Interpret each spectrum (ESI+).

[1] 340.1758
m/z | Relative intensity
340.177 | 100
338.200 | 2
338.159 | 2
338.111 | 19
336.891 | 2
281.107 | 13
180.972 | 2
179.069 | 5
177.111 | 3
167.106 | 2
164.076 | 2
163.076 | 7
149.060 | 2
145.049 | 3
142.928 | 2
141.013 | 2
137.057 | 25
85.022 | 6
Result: Ion formula probably C17H26NO6+. This scan alone may not settle the call. RT = 2.3 min

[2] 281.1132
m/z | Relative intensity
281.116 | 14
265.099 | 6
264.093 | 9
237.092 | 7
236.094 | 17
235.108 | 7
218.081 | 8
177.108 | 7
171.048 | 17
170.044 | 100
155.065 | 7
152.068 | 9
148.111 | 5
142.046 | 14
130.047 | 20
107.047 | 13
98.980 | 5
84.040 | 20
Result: C13H17N2O5+; most likely C13H16N2O5 as [M+H]+. No structure assigned. RT = 2.4 min.
Ranked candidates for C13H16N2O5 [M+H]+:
5-amino-5-oxo-2-[(2-phenoxyacetyl)amino]pentanoic acid, NC(=O)CCC(NC(=O)COc1ccccc1)C(=O)O (in silico) 20%
not listed 80%
Peak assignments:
148.111 C10H14N+
152.068 C8H10NO2+
155.065 C3H11N2O5+
170.044 C7H8NO4+
218.081 C12H12NO3+ loss of CH5NO2
235.108 C12H15N2O3+ loss of CH2O2

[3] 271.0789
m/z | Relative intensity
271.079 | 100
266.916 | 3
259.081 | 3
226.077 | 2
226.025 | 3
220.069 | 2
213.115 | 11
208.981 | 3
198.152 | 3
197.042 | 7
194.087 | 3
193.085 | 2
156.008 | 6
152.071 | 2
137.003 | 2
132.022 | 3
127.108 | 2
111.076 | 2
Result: Ion formula C10H16NaO7+; adduct and structure open. This scan alone may not settle the call. RT = 2.6 min

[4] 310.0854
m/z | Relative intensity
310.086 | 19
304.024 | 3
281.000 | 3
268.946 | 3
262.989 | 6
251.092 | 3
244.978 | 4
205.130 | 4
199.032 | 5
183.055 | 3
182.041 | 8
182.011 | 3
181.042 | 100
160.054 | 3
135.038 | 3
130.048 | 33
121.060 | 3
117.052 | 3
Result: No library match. Candidate ion formulas, none certain: C13H16N3O4S+ (score 0.49, explains 61%). Precursor loses C5H7NO3 to 181.042. RT = 2.3 min

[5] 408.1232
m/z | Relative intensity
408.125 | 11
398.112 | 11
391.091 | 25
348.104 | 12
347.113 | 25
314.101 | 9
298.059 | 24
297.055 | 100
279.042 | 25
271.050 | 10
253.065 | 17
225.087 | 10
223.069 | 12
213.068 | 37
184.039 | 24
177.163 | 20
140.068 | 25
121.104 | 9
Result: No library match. Candidate ion formulas, none certain: C16H21F3N3O4S+ (score 0.87, explains 92%); C18H22N3O6S+ (score 0.12, explains 87%). Top candidate: [M+H]+ of C16H20F3N3O4S. If C16H21F3N3O4S+: fragment formulas: 391.091 C16H18F3N2O4S+, 348.104 C15H20F2NO4S+, 177.163 C13H21+, 140.068 C5H9F3N+. RT = 2.4 min

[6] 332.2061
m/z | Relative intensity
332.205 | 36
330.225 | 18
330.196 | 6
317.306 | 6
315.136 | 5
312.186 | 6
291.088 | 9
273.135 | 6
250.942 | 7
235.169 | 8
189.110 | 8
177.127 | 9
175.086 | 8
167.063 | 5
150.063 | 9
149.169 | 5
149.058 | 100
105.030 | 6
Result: Ion formula probably C16H30NO6+. This scan alone may not settle the call. RT = 2.5 min.
Peak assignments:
149.058 C9H9O2+
177.127 C12H17O+
189.110 C9H17O4+
235.169 C15H23O2+ loss of CH7NO4
332.205 precursor

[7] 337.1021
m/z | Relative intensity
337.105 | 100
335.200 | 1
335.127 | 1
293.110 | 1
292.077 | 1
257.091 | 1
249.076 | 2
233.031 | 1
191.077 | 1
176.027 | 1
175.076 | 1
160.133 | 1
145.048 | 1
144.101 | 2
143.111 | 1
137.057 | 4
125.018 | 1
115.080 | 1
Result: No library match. Formula: undetermined. Precursor loses CO2 to 293.110, CH3NO to 292.077. RT = 2.3 min

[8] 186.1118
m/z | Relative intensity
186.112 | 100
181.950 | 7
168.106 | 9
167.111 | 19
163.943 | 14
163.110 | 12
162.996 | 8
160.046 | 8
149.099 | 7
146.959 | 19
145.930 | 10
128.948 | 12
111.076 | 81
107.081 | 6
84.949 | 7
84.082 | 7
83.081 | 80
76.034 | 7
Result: Ion formula probably C9H16NO3+. Another ion of the same compound would help confirm this. Some main peaks are unassigned, so the spectrum may be mixed. RT = 2.5 min

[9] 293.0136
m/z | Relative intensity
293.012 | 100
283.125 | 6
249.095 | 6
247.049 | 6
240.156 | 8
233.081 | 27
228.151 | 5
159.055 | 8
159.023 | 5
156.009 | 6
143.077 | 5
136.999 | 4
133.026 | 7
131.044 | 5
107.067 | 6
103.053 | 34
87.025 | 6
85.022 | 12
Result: Ion formula C9H10N4NaO2S2+; adduct and structure open. Another ion of the same compound would help confirm this. RT = 2.4 min

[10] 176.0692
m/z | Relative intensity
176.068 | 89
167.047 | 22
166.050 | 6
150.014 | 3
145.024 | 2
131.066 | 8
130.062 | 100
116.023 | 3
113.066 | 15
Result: Ion formula probably C10H10NO2+. This scan alone may not settle the call. RT = 2.5 min

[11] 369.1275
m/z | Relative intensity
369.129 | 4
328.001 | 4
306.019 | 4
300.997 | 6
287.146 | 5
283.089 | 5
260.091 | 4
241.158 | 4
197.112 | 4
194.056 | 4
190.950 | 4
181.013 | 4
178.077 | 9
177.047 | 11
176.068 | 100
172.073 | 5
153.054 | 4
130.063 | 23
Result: Ion formula probably C16H21N2O8+. This scan alone may not settle the call. RT = 2.5 min.
Ranked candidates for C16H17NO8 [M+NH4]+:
Indolylacetylglucuronide, O=C(Cc1c[nH]c2ccccc12)OC1OC(C(=O)O)C(O)C(O)C1O 14%
O=C(O)Cc1cn(C2OC(C(=O)O)C(O)C(O)C2O)c2ccccc12 (in silico) 4%
not listed 82%
Peak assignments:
130.063 C9H8N+
153.054 C8H9O3+
172.073 C11H10NO+
176.068 C10H10NO2+
181.013 C8H5O5+
283.089 C12H15N2O6+ loss of C4H6O2
369.129 precursor

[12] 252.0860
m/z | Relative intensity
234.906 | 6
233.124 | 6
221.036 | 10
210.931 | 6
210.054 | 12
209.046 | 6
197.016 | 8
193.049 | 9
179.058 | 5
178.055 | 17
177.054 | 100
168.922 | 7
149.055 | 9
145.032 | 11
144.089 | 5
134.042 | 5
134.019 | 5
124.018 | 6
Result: Ion formula C12H14NO5+; adduct and structure open. This scan alone may not settle the call. RT = 2.4 min.
Peak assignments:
177.054 C10H9O3+ loss of C2H5NO2
193.049 C10H9O4+ loss of C2H5NO
209.046 C10H9O5+ loss of C2H5N

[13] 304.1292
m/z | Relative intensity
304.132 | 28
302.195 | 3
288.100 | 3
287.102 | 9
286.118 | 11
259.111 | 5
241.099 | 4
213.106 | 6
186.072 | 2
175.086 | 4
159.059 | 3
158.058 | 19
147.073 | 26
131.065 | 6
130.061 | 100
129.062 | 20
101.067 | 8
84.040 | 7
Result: [M+H]+ of C15H17N3O4; best candidate, uncertain: indol-3-ylacetylglutamine, NC(=O)CCC(NC(=O)Cc1c[nH]c2ccccc12)C(=O)O. RT = 2.4 min.
Ranked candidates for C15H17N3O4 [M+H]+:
indol-3-ylacetylglutamine, NC(=O)CCC(NC(=O)Cc1c[nH]c2ccccc12)C(=O)O 65%
NC(=O)CCC(NC(=O)Cc1cc2ccccc2[nH]1)C(=O)O 5%
not listed 30%
Peak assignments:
130.061 C4H8N3O2+
158.058 C10H8NO+
175.086 C10H11N2O+
241.099 C14H13N2O2+ loss of CH5NO2
286.118 C15H16N3O3+ loss of H2O
287.102 C15H15N2O4+ loss of NH3

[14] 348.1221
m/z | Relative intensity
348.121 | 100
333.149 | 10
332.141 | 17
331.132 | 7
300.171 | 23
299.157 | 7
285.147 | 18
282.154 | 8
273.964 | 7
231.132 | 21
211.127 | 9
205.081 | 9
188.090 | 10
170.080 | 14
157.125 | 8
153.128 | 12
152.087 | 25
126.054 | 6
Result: Ion formula probably C21H18NO4+. This scan alone may not settle the call. RT = 2.5 min

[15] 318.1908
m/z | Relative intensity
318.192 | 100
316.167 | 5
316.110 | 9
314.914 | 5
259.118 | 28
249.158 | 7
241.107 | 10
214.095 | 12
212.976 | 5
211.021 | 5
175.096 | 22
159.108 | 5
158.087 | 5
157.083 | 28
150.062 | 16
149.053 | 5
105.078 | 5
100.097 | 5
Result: Ion formula probably C15H28NO6+. This scan alone may not settle the call. RT = 2.3 min

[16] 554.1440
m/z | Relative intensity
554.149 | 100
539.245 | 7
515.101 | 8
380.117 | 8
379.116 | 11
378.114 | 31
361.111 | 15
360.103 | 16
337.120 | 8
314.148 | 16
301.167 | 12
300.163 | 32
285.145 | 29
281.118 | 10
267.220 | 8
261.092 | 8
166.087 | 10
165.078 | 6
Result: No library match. Candidate ion formulas, none certain: C23H28N3O11S+ (score 0.09, explains 92%). Precursor loses C6H8O6 to 378.114. RT = 2.6 min

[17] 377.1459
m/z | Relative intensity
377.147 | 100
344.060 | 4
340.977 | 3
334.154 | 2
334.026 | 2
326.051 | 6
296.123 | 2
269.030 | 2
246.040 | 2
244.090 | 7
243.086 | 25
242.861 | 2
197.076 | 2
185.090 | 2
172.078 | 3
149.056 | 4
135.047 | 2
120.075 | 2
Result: [M+H]+ of C17H20N4O6; best candidate, uncertain: Riboflavin, Cc1cc2nc3c(=O)[nH]c(=O)nc-3n(CC(O)C(O)C(O)CO)c2cc1C. RT = 2.4 min.
Ranked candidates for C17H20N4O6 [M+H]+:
Riboflavin, Cc1cc2nc3c(=O)[nH]c(=O)nc-3n(CC(O)C(O)C(O)CO)c2cc1C 58%
Cc1ccc2c(nc3c(=O)[nH]c(=O)nc-3n2CC(O)C(O)C(O)CO)c1C 5%
not listed 37%
Peak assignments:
120.075 C3H10N3O2+
149.056 C4H9N2O4+
185.090 C8H13N2O3+
197.076 C5H13N2O6+
246.040 C12H8NO5+
296.123 C13H18N3O5+ loss of C4H3NO
377.147 precursor

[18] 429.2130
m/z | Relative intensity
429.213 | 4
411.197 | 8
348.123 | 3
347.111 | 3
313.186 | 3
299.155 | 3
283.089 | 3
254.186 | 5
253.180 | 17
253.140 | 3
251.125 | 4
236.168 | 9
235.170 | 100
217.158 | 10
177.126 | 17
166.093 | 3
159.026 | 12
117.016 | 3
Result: Ion formula probably C21H33O9+. RT = 2.6 min.
Peak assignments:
177.126 C12H17O+
217.158 C15H21O+
235.170 C15H23O2+
253.180 C15H25O3+
411.197 C21H31O8+ loss of H2O
429.213 precursor

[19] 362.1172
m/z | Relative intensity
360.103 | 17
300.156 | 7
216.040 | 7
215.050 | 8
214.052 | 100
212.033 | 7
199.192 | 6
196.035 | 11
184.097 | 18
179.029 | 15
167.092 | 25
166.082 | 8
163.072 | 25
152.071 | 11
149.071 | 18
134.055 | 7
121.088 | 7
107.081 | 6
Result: Likely 5-hydroxyomeprazole, COc1ccc2nc([S+]([O-])Cc3ncc(CO)c(OC)c3C)[nH]c2c1 (C17H19N3O4S, [M+H]+). RT = 2.6 min.
Ranked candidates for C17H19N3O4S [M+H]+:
5-hydroxyomeprazole, COc1ccc2nc([S+]([O-])Cc3ncc(CO)c(OC)c3C)[nH]c2c1 81%
COc1ccc2nc([S+]([O-])Cc3c(C)c(OC)c(C)c[n+]3[O-])[nH]c2c1 10%
not listed 9%
Peak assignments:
107.081 C3H11N2O2+
134.055 C3H8N3O3+
149.071 C8H9N2O+ (*c1nc2ccc(OC)cc2[nH]1)
152.071 C8H10NO2+ (*c1ncc(CO)c(OC)c1C)
163.072 C5H11N2O4+
166.082 C4H12N3O4+
184.097 C9H14NO3+
196.035 C7H6N3O4+
214.052 C9H12NO3S+ (*[S+]([O-])Cc1ncc(CO)c(OC)c1C)
216.040 C10H6N3O3+

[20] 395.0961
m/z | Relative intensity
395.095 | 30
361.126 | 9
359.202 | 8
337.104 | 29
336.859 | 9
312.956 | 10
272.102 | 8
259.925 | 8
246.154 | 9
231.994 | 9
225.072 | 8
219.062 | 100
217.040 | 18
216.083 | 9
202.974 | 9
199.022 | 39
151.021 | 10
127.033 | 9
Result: C16H20NaO10+; most likely C16H20O10 as [M+Na]+. No structure assigned. This scan alone may not settle the call. RT = 2.3 min.
Peak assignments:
219.062 C10H12NaO4+
225.072 C9H14NaO5+
395.095 precursor

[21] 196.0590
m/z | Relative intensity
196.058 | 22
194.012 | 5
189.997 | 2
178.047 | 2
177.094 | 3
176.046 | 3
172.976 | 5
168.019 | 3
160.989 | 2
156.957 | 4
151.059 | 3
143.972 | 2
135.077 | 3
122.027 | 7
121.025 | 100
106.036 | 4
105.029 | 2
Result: Ion formula C9H10NO4+; adduct and structure open. This scan alone may not settle the call. Some main peaks are unassigned, so the spectrum may be mixed. RT = 2.4 min

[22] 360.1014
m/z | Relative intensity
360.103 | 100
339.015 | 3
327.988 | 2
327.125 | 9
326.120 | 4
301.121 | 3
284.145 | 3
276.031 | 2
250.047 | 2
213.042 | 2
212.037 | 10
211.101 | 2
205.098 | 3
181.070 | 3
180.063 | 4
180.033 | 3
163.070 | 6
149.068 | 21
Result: Likely Omeprazole sulfide 5-carboxylic acid, COc1ccc2nc(SCc3ncc(C(=O)O)c(OC)c3C)[nH]c2c1 or a close isomer (C17H17N3O4S, [M+H]+). RT = 2.6 min.
Ranked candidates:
Omeprazole sulfide 5-carboxylic acid, COc1ccc2nc(SCc3ncc(C(=O)O)c(OC)c3C)[nH]c2c1 as [M+H]+ 47%
COc1ccc2nc(S(=O)Cc3ncc(CO)c(OC)c3CO)[nH]c2c1 as [M+H-H2O]+ (in silico) 3%
not listed 50%
Peak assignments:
163.070 C5H11N2O4+
180.033 C5H10NO4S+
180.063 C9H10NO3+
212.037 C9H10NO3S+
250.047 C15H8NO3+
276.031 C13H10NO4S+ loss of C4H8N2
360.103 precursor

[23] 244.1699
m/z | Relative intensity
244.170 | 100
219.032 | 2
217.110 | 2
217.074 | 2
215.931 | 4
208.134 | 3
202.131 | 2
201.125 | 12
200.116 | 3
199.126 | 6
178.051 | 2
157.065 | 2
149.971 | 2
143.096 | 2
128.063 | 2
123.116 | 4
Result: Ion formula probably C16H22NO+. RT = 2.5 min

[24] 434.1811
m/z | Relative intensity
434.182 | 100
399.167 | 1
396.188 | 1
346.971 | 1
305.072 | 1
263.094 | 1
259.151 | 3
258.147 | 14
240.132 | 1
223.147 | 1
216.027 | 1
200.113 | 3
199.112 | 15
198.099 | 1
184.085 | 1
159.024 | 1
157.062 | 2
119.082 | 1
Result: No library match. Formula: undetermined. Precursor loses C6H8O6 to 258.147. RT = 2.4 min

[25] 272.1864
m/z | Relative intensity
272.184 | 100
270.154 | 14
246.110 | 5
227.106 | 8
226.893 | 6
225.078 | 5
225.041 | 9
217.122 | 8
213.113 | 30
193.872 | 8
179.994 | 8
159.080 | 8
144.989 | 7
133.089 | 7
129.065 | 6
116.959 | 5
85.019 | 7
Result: Ion formula probably C14H26NO4+. This scan alone may not settle the call. RT = 2.6 min

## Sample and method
Sample origin: Homo sapiens
MS platform: maXis
Material: urine
Clinical group: healthy
Project: DrugMetabolism
Accession: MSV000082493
